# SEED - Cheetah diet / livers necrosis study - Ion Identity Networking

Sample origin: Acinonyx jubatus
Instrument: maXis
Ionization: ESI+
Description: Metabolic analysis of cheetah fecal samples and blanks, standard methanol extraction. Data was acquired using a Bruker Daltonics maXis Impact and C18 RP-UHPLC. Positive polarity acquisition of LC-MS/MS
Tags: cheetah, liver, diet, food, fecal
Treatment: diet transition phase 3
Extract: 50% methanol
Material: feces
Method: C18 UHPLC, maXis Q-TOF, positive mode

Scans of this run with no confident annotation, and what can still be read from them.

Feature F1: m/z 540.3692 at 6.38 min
strong (>30%): 166.087 [C9H12NO2+] 339.268 [C24H35O+] 504.346
medium (5-30%): 120.081 [C8H10N+] 159.118 [C12H15+] 161.132 163.151 167.087 184.075 211.147 215.181 229.158 229.192 231.166 248.128 [C14H18NO3+] 321.263 340.272 483.249 484.245 496.350 497.353 505.350
[M+H]+ of C33H49NO5; probably Phe-DCA, CC(CCC(=O)NC(Cc1ccccc1)C(=O)O)C1CCC2C3CCC4CC(O)CCC4(C)C3CC(O)C12C or a near isomer. Likely class: Steroids and steroid derivatives. A better scan would help confirm this.
Structure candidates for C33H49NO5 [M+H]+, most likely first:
Phe-DCA, CC(CCC(=O)NC(Cc1ccccc1)C(=O)O)C1CCC2C3CCC4CC(O)CCC4(C)C3CC(O)C12C 0.33
Phenylalanine conjugated chenodeoxycholic acid, CC(CCC(=O)NC(Cc1ccccc1)C(=O)O)C1CCC2C3C(O)CC4CC(O)CCC4(C)C3CCC12C 0.08
other 0.59

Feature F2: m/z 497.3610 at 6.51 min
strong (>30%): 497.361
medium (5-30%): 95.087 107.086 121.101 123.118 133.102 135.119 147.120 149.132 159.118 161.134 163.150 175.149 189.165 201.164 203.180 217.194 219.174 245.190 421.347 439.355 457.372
By mass alone: 159.118 C12H15+, 149.132 C11H17+, 133.102 C10H13+, 121.101 C9H13+, 107.086 C8H11+. Formula: undetermined. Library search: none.

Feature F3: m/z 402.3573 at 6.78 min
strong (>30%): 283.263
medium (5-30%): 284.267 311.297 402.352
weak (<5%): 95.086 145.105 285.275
The ion is C23H48NO4+.
